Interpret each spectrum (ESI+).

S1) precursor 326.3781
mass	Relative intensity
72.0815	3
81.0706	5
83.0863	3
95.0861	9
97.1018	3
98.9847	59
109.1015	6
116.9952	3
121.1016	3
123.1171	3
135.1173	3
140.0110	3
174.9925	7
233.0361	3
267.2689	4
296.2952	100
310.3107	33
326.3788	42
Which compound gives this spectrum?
Ion formula probably C22H48N+. This spectrum alone may not be enough to confirm it. Some main peaks are unassigned, so the spectrum may be mixed. It comes off at 4.5 min.

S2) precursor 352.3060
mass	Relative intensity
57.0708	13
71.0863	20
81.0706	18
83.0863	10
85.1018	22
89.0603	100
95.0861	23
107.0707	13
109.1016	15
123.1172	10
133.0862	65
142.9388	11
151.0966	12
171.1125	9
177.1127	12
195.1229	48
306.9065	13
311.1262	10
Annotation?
Tentatively 2-[2-[2-(2-decoxyethoxy)ethoxy]ethoxy]ethanol, CCCCCCCCCCOCCOCCOCCOCCO or a related isomer (C18H38O5, [M+NH4]+). Likely class: Organooxygen compounds. (p = 0.59). It comes off at 4.6 min.
Fragment ions: 57.0708 C4H9+; 71.0863 C5H11+; 81.0706 C6H9+; 83.0863 C6H11+; 85.1018 C6H13+; 95.0861 C7H11+; 107.0707 C4H11O3+; 109.1016 C8H13+; 123.1172 C9H15+; 151.0966 C6H15O4+; 195.1229 C8H19O5+ loss of C10H23N
Possible structures for C18H38O5 [M+NH4]+ (probability): 2-[2-[2-(2-decoxyethoxy)ethoxy]ethoxy]ethanol, CCCCCCCCCCOCCOCCOCCOCCO, p=0.59; other, p=0.41

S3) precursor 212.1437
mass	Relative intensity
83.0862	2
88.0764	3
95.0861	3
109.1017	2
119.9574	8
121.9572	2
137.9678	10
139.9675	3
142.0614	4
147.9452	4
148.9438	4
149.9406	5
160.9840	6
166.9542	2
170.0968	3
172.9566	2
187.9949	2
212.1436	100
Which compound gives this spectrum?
Ion formula probably C15H18N+. It comes off at 4.8 min.

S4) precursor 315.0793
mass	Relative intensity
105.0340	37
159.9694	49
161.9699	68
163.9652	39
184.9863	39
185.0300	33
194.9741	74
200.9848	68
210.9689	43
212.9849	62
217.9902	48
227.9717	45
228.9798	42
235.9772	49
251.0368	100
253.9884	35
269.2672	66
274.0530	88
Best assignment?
Not annotated. It comes off at 4.8 min.

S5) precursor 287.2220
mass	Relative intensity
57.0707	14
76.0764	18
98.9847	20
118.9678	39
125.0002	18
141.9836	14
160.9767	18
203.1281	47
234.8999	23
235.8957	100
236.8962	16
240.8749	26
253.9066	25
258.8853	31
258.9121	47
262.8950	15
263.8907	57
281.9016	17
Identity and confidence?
Likely formula C16H30O4 ([M+H]+, ion C16H31O4+). Some main peaks are unassigned, so the spectrum may be mixed. It comes off at 5.0 min.

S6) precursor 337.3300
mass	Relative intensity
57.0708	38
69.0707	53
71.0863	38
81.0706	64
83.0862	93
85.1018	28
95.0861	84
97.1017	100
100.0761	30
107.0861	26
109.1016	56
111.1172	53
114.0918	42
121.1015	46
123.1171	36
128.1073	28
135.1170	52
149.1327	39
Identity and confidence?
By mass alone: 135.1170 C10H15+, 123.1171 C9H15+, 121.1015 C9H13+, 114.0918 C6H12NO+, 111.1172 C8H15+, 109.1016 C8H13+, 107.0861 C8H11+, 100.0761 C5H10NO+, 97.1017 C7H13+, 95.0861 C7H11+, 85.1018 C6H13+, 83.0862 C6H11+, 81.0706 C6H9+, 71.0863 C5H11+, 69.0707 C5H9+, 57.0708 C4H9+. It comes off at 5.1 min.

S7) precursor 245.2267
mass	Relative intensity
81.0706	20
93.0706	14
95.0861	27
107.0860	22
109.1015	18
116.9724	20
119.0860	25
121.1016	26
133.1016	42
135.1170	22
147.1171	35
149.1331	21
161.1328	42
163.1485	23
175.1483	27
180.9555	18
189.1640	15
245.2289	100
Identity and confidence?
Precursor loses C4H8 to 189.1640. By mass alone: 163.1485 C12H19+, 161.1328 C12H17+, 149.1331 C11H17+, 147.1171 C11H15+, 135.1170 C10H15+, 133.1016 C10H13+, 121.1016 C9H13+, 119.0860 C9H11+, 109.1015 C8H13+, 107.0860 C8H11+, 95.0861 C7H11+, 93.0706 C7H9+, 81.0706 C6H9+. It comes off at 5.2 min.

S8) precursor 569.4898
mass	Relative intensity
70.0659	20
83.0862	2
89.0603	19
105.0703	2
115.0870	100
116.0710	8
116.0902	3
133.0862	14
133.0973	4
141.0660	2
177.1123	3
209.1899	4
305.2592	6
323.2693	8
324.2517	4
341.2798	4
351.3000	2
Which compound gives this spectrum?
Likely formula C33H64N2O5 ([M+H]+, ion C33H65N2O5+). Likely class: Carboxylic acids and derivatives. (p = 0.96). It comes off at 5.4 min.
Fragment ions: 70.0659 C4H8N+; 115.0870 C5H11N2O+; 116.0710 C5H10NO2+; 133.0973 C5H13N2O2+; 305.2592 C19H33N2O+; 323.2693 C19H35N2O2+; 341.2798 C19H37N2O3+
Possible structures for C33H64N2O5 [M+H]+ (probability): CCCCCCCCCCCCCC(=O)OC(CCCCCC)CCCCCCC(=O)NC(CCCN)C(=O)O, p=0.19; CCCCCCCCCCCCCC(=O)OC(CCCCCCCCCCC)CC(=O)NC(CCCN)C(=O)O (in silico), p=0.05; other, p=0.76

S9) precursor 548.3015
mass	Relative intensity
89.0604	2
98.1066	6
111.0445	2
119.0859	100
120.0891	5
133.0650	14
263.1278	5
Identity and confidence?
Candidate ion formulas, none certain: C33H42NO6+ (score 0.69, explains 74%). If C33H42NO6+: main product ions: 263.1278 C15H19O4+, 133.0650 C9H9O+, 119.0859 C9H11+. It comes off at 5.4 min.

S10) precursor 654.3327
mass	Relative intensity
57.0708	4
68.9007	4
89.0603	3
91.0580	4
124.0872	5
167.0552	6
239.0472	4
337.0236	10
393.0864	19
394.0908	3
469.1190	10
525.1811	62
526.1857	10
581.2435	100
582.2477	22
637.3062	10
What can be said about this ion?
Ion formula probably C33H54NO8P2+. This spectrum alone may not be enough to confirm it. (p = 0.64). It comes off at 5.4 min.
Fragment ions: 239.0472 C11H12O4P+; 337.0236 C11H15O8P2+; 393.0864 C15H23O8P2+; 469.1190 C21H27O8P2+ loss of C12H27N; 525.1811 C25H35O8P2+ loss of C8H19N; 581.2435 C29H43O8P2+ loss of C4H11N; 637.3062 C33H51O8P2+ loss of NH3
Possible structures for C33H50O8P2 [M+NH4]+ (probability): CC(C)(C)c1ccc(OP2(=O)OCC3(CO2)COP(=O)(Oc2ccc(C(C)(C)C)cc2C(C)(C)C)OC3)c(C(C)(C)C)c1, p=0.30; other, p=0.70

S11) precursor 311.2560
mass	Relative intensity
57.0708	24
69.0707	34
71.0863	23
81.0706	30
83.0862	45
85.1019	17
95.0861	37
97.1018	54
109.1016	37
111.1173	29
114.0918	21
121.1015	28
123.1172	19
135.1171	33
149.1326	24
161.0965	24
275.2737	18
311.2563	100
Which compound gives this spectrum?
By mass alone: 111.1173 C8H15+, 109.1016 C8H13+, 97.1018 C7H13+, 95.0861 C7H11+, 85.1019 C6H13+, 83.0862 C6H11+, 81.0706 C6H9+, 71.0863 C5H11+, 69.0707 C5H9+, 57.0708 C4H9+. It comes off at 5.4 min.

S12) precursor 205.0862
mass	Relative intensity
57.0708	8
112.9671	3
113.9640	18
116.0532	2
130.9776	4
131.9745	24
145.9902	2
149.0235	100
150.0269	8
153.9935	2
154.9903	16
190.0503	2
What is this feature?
Likely Monobutyl phthalate, CCCCOC(=O)c1ccccc1C(=O)O or a close isomer (C12H14O4, [M+H-H2O]+). Likely class: Benzene and substituted derivatives. (p = 0.83). It comes off at 5.7 min.
Fragment ions: 57.0708 C4H9+ loss of C8H4O3; 149.0235 C8H5O3+ loss of C4H8
Possible structures for C12H14O4 [M+H-H2O]+ (probability): Monobutyl phthalate, CCCCOC(=O)c1ccccc1C(=O)O, p=0.36; other, p=0.64

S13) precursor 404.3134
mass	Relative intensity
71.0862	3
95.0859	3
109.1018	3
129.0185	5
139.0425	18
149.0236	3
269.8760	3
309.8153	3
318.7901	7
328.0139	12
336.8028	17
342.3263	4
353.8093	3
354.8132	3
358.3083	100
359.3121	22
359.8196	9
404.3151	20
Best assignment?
Precursor loses CH2O2 to 358.3083. Candidate ion formulas, none certain: C20H42N3O5+ (score 0.12, explains 49%). It comes off at 5.7 min.

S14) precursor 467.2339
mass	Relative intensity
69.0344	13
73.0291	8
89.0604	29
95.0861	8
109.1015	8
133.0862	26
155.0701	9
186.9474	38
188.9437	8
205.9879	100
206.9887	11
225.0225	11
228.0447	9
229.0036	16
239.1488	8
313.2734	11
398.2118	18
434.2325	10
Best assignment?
By mass alone: 109.1015 C8H13+, 95.0861 C7H11+, 89.0604 C4H9O2+, 73.0291 C3H5O2+, 69.0344 C4H5O+. Possible markers: 89.0604 (polyethylene glycol unit). It comes off at 5.9 min.

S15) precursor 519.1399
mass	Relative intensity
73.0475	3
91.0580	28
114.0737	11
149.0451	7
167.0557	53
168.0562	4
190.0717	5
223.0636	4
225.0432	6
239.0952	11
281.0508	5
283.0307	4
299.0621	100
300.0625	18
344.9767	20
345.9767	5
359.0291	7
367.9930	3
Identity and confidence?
Likely siloxane background ion. (p = 0.95). It comes off at 6.0 min.

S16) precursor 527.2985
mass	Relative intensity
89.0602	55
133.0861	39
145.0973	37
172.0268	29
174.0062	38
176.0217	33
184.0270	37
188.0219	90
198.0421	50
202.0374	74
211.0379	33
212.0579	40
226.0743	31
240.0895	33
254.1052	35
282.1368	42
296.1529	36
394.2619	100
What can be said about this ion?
By mass alone: 145.0973 C6H13N2O2+, 89.0602 C4H9O2+. Possible markers: 89.0602 (polyethylene glycol unit). It comes off at 6.2 min.

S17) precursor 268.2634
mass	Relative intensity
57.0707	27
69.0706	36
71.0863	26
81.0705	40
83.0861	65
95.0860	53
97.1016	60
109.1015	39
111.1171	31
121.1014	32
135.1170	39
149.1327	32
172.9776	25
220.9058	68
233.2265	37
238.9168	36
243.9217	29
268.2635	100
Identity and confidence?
The ion is C17H34NO+. Likely class: Fatty Acyls. (p = 1.00). It comes off at 6.2 min.
Fragment ions: 57.0707 C4H9+; 69.0706 C5H9+ loss of C12H25NO; 71.0863 C5H11+ loss of C12H23NO; 81.0705 C6H9+ loss of C11H25NO; 83.0861 C6H11+ loss of C11H23NO; 95.0860 C7H11+ loss of C10H23NO; 97.1016 C7H13+ loss of C10H21NO; 109.1015 C8H13+ loss of C9H21NO; 111.1171 C8H15+ loss of C9H19NO; 121.1014 C9H13+ loss of C8H21NO; 135.1170 C10H15+ loss of C7H19NO; 233.2265 C17H29+ loss of H2O + NH3; 268.2635 C17H34NO+ precursor

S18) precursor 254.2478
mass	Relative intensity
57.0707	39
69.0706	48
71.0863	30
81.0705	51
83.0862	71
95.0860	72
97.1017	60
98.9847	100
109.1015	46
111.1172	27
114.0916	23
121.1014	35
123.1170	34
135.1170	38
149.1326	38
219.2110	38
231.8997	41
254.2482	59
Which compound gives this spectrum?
The ion is C16H32NO+. (p = 1.00). It comes off at 6.2 min.
Fragment ions: 57.0707 C4H9+ loss of C12H23NO; 69.0706 C5H9+ loss of C11H23NO; 71.0863 C5H11+ loss of C11H21NO; 81.0705 C6H9+ loss of C10H23NO; 83.0862 C6H11+ loss of C10H21NO; 95.0860 C7H11+ loss of C9H21NO; 97.1017 C7H13+ loss of C9H19NO; 109.1015 C8H13+ loss of C8H19NO; 111.1172 C8H15+ loss of C8H17NO; 114.0916 C6H12NO+ loss of C10H20; 121.1014 C9H13+ loss of C7H19NO; 123.1170 C9H15+ loss of C7H17NO; 135.1170 C10H15+ loss of C6H17NO; 219.2110 C16H27+ loss of H2O + NH3; 254.2482 C16H32NO+ precursor

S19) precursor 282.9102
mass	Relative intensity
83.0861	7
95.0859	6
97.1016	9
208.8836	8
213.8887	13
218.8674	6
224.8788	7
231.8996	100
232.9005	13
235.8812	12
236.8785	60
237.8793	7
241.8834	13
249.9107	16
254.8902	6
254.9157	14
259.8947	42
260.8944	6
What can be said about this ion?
Likely inorganic or metal-containing ion. (p = 0.80). It comes off at 6.2 min.

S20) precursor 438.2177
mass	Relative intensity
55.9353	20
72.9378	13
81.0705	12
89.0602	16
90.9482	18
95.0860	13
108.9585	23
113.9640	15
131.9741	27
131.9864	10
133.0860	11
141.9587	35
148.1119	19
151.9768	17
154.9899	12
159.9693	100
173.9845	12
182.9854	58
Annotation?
By mass alone: 148.1119 C10H14N+, 95.0860 C7H11+, 89.0602 C4H9O2+, 81.0705 C6H9+. Possible markers: 89.0602 (polyethylene glycol unit). It comes off at 6.4 min.

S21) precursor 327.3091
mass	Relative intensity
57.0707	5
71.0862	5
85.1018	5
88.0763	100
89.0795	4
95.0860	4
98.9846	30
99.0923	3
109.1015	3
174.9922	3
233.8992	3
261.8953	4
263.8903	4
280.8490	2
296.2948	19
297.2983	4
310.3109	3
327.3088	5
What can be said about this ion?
The ion is C20H40NO2+. What was isolated is the M+1 isotope of that ion. (p = 0.93). It comes off at 6.4 min.

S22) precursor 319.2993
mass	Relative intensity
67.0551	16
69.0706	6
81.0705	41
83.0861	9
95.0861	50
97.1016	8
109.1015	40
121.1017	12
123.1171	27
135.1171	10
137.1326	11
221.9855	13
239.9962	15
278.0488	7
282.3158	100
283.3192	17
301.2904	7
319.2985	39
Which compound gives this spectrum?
The ion is C22H39O+. (p = 1.00). It comes off at 6.7 min.
Fragment ions: 67.0551 C5H7+; 69.0706 C5H9+; 81.0705 C6H9+; 83.0861 C6H11+; 95.0861 C7H11+; 97.1016 C7H13+; 109.1015 C8H13+; 121.1017 C9H13+ loss of C13H26O; 123.1171 C9H15+ loss of C13H24O; 135.1171 C10H15+ loss of C12H24O; 137.1326 C10H17+ loss of C12H22O; 301.2904 C22H37+ loss of H2O; 319.2985 C22H39O+ precursor

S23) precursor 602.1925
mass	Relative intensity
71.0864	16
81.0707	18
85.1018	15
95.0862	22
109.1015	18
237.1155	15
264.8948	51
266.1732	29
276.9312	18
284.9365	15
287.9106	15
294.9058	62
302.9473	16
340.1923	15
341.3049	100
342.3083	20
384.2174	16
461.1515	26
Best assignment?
By mass alone: 109.1015 C8H13+, 95.0862 C7H11+, 85.1018 C6H13+, 81.0707 C6H9+, 71.0864 C5H11+. It comes off at 6.9 min.

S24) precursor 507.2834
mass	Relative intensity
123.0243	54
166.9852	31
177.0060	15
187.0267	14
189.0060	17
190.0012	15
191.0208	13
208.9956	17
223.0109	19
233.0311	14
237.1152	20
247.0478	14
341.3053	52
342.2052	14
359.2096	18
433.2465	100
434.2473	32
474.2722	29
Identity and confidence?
Unknown. It comes off at 6.9 min.

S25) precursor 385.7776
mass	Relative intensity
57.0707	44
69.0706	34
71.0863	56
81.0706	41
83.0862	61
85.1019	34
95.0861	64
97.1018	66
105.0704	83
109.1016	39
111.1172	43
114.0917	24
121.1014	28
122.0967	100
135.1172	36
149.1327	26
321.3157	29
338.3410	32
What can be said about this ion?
By mass alone: 149.1327 C11H17+, 135.1172 C10H15+, 122.0967 C8H12N+, 121.1014 C9H13+, 114.0917 C6H12NO+, 111.1172 C8H15+, 109.1016 C8H13+, 105.0704 C8H9+, 97.1018 C7H13+, 95.0861 C7H11+, 85.1019 C6H13+, 83.0862 C6H11+, 81.0706 C6H9+, 71.0863 C5H11+, 69.0706 C5H9+, 57.0707 C4H9+. It comes off at 6.9 min.

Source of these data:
Mass spectrometer: Q Exactive Plus
Sample: run type: pooled QC
Dataset: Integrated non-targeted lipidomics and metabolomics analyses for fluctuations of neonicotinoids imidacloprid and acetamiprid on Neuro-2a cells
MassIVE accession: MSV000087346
